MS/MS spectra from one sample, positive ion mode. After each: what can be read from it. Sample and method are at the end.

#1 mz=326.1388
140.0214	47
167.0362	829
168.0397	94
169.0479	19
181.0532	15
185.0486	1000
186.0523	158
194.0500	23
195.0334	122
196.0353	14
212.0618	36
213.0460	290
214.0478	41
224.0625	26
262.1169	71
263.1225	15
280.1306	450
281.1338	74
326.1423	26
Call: Ion C19H20NO4+, likely [M+H]+ of C19H19NO4; structure open. Elutes at 4.6 min.

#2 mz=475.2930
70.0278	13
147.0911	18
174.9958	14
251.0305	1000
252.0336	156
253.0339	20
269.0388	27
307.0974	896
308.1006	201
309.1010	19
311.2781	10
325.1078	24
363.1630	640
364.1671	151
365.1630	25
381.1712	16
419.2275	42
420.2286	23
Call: Ion formula probably C26H35N8O+. This ion alone may not settle the call. Some main peaks are unassigned, so the spectrum may be mixed. Elutes at 5.7 min.

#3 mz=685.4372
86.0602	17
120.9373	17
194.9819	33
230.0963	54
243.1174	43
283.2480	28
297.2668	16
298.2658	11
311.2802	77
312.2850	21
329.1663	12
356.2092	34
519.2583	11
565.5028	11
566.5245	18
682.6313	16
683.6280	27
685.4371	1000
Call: Ion formula probably C37H67O7P2+. This scan alone may not settle the call. Elutes at 7.1 min.

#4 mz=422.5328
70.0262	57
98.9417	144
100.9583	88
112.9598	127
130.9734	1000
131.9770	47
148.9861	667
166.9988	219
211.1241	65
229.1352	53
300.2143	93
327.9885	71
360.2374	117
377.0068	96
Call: Reads as inorganic or metal-containing ion. Elutes at 5.1 min.

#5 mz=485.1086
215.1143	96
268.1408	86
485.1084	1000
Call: Reads as siloxane background ion. This scan alone may not settle the call. Elutes at 5.8 min.

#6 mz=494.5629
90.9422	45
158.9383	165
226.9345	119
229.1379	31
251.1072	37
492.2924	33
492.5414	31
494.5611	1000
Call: Reads as inorganic or metal-containing ion. Elutes at 8.9 min.

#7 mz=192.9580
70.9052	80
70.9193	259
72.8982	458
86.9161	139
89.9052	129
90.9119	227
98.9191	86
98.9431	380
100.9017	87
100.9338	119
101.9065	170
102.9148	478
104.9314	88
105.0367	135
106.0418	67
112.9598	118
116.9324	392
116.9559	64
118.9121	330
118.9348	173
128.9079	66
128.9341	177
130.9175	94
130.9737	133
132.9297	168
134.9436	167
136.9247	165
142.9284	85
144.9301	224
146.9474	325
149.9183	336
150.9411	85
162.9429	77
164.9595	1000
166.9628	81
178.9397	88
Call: Reads as inorganic or metal-containing ion. Elutes at 9.5 min.

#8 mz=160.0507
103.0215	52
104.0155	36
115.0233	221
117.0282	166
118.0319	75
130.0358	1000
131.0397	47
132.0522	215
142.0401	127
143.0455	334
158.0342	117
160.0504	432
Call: Neutral losses: H2O to 142.0401. No formula scored well. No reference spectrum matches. Elutes at 7.4 min.

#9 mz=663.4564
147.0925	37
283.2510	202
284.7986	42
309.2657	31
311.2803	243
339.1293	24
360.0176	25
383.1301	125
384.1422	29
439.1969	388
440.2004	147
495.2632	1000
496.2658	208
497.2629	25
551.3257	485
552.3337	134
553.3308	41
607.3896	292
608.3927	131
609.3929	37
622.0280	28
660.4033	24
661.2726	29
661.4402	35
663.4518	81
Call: Composition C42H64O4P+; not identified further. This scan alone may not settle the call. Elutes at 7.1 min.

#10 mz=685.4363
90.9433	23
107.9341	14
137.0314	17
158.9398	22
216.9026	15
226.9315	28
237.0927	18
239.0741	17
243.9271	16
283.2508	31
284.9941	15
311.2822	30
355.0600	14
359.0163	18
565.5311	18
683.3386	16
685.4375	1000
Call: Composition C42H63NaO4P+; not identified further. This ion alone may not settle the call. Elutes at 8.9 min.

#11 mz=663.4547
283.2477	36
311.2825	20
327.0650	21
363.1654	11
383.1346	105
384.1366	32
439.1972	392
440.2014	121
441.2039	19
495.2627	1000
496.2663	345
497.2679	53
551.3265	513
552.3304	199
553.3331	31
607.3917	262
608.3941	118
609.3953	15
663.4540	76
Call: Composition C42H64O4P+; not identified further. This scan alone may not settle the call. Elutes at 8.4 min.

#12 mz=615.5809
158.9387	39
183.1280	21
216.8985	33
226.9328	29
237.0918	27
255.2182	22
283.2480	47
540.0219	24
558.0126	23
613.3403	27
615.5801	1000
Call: Reads as inorganic or metal-containing ion. This scan alone may not settle the call. Elutes at 9.0 min.

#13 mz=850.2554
73.0088	44
147.0383	32
149.0190	46
167.0329	25
223.0449	180 C7H11O8+
224.0423	48
225.0246	108 C6H9O9+
239.0770	62 C8H15O8+
266.9832	64 C3H7O14+
281.0363	86
284.9970	194 C6H7NO12+•
285.9962	24
297.0673	80
298.0687	26
299.0484	343
300.0503	56
301.0465	52
341.0072	104
342.0062	36
355.0603	1000
356.0613	338
357.0576	204
358.0551	26
359.0184	367
360.0187	90 C12H10NO12+
361.0179	56 C16H9O10+
371.0914	308 C23H15O5+
372.0947	125
373.0884	91
415.0284	51 C19H11O11+
429.0816	234 C21H17O10+
430.0843	119
431.0824	62 C17H19O13+
445.1165	100 C25H19NO7+•
446.1154	24
447.1099	28
Call: Ion formula probably C42H44NO18+. This ion alone may not settle the call. Elutes at 7.6 min.

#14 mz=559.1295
72.0420	10
120.0503	12
171.1271	15
176.9700	38
183.1284	15
194.9807	28
199.0875	10
207.0089	12
217.1078	16
223.0457	31
224.0425	17 C10H7N3NaO2+
225.0254	26
227.0172	16
229.1411	10 C8H17N6O2+
263.1227	52
268.9750	14
283.0450	13
283.2527	10
284.9983	16
286.9933	30
299.0494	32
300.0489	12
301.0500	27
302.0470	10
342.1748	12
355.0607	19
356.0567	16
357.0618	39 C17H11ClN6Na+
358.0598	11
360.1794	53
361.0158	15 C15H10ClN4O3S+
369.3266	43
559.1287	1000 C26H25ClN6NaO3S+ (precursor)
Call: Ion formula probably C26H25ClN6NaO3S+. This scan alone may not settle the call. Elutes at 6.2 min.
Structure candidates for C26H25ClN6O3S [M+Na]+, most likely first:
  N#CCCN(C1CCCC1)S(=O)(=O)c1ccc(Nc2ncc3c(n2)-c2ccc(Cl)cc2NC(=O)C3)cc1 8%
  [C-]#[N+]CCN(C1CCCC1)S(=O)(=O)c1ccc(Nc2ncc3c(n2)-c2ccc(Cl)cc2NC(=O)C3)cc1 3%
  none of these 89%

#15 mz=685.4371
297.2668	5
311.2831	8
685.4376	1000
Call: Tentatively Tris(2,4-di-tert-butylphenyl)phosphate, CC(C)(C)c1ccc(OP(=O)(Oc2ccc(C(C)(C)C)cc2C(C)(C)C)Oc2ccc(C(C)(C)C)cc2C(C)(C)C)c(C(C)(C)C)c1 (C42H63O4P, [M+Na]+). Likely class: Organic phosphoric acids and derivatives. This ion alone may not settle the call. Elutes at 8.3 min.

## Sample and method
Species: Staphylococcus sp.
Acquired on: impact HD
Sample: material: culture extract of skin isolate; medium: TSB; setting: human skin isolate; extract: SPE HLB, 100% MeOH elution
Project: Human Skin Microbiome Isolates
Keywords: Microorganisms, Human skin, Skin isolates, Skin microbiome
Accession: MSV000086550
